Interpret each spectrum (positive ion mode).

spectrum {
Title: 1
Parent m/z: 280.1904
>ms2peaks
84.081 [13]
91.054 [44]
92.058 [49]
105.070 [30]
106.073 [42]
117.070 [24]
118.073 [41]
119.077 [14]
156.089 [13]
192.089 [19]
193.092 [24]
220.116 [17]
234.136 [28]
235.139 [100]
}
By mass alone: 117.070 C9H9+, 105.070 C8H9+, 91.054 C7H7+, 84.081 C5H10N+. Commonly read as 91.054 (benzyl or tropylium), though other structures fit. It comes off at 434 s.

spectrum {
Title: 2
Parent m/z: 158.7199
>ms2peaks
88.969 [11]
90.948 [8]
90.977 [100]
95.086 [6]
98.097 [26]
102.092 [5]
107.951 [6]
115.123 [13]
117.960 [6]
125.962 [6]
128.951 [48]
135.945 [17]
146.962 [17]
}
Reads as inorganic or metal-containing ion. It comes off at 579 s.

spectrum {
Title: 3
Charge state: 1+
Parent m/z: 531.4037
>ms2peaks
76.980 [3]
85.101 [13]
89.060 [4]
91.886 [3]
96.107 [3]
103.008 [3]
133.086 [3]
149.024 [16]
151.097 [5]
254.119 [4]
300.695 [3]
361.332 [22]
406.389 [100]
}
By mass alone: 151.097 C6H15O4+, 85.101 C6H13+. It comes off at 682 s.

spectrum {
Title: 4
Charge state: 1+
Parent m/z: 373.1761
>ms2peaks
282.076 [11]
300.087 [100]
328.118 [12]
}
Formula candidates: C20H25N2O5+ 0.58. If right, neutral C20H24N2O5, [M+H]+. If C20H25N2O5+: peaks explained: 328.118 C18H18NO5+, 300.087 C16H14NO5+. Precursor loses C2H7N to 328.118. It comes off at 464 s.

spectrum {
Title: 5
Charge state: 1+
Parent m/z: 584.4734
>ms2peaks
85.101 [13] C6H13+
87.044 [6] C4H7O2+
89.060 [100] C4H9O2+
97.101 [5] C7H13+
107.070 [4]
117.091 [8] C6H13O2+
133.086 [57] C6H13O3+
177.112 [17] C8H17O4+
283.284 [3]
329.307 [4]
371.227 [6] C16H35O9+
458.965 [3]
567.440 [8]
579.909 [3]
}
Tentatively CCCCCCCCCCCCCCOCCOCCOCCOCCOCCOCCOCCOCCO or a related isomer (C30H62O9, [M+NH4]+). Likely class: Organooxygen compounds. It comes off at 595 s.
Ranked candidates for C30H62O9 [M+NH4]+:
- CCCCCCCCCCCCCCOCCOCCOCCOCCOCCOCCOCCOCCO (0.38)
- other (0.62)

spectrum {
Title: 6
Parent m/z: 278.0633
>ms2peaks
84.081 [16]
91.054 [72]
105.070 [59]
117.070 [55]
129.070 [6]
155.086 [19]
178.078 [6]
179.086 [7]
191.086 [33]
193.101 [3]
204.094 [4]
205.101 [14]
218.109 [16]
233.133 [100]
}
By mass alone: 91.054 C7H7+, 84.081 C5H10N+. Commonly read as 91.054 (benzyl or tropylium), 84.081 (lysine or pipecolate immonium), though other structures fit. It comes off at 437 s.

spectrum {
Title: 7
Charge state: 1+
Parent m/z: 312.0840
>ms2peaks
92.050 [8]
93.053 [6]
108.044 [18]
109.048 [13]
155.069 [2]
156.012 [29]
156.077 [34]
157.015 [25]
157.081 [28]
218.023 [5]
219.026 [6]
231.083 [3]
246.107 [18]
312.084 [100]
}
Tentatively Sulfadimethoxine, COc1cc(NS(=O)(=O)c2ccc(N)cc2)nc(OC)n1 (C12H14N4O4S, [M+H]+). The selected precursor is its M+1 isotope peak. It comes off at 378 s.

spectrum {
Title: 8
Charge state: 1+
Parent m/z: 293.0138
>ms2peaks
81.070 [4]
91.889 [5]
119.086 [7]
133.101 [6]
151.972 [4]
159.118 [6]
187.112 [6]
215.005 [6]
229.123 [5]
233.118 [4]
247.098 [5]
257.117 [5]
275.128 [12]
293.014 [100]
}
The ion is C9H10N4NaO2S2+. This ion alone may not settle the call. It comes off at 262 s.

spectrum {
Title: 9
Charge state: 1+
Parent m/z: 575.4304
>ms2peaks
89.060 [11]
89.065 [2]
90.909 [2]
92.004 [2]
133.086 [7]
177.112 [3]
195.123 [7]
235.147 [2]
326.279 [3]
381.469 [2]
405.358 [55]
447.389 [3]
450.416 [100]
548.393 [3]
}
By mass alone: 133.086 C6H13O3+, 89.060 C4H9O2+. It comes off at 700 s.

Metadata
Instrument: Q Exactive
Study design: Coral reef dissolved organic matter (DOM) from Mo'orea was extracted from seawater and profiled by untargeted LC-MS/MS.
Run type: pooled QC
Method: Q Exactive LC-MS/MS, PPL extract
Dataset: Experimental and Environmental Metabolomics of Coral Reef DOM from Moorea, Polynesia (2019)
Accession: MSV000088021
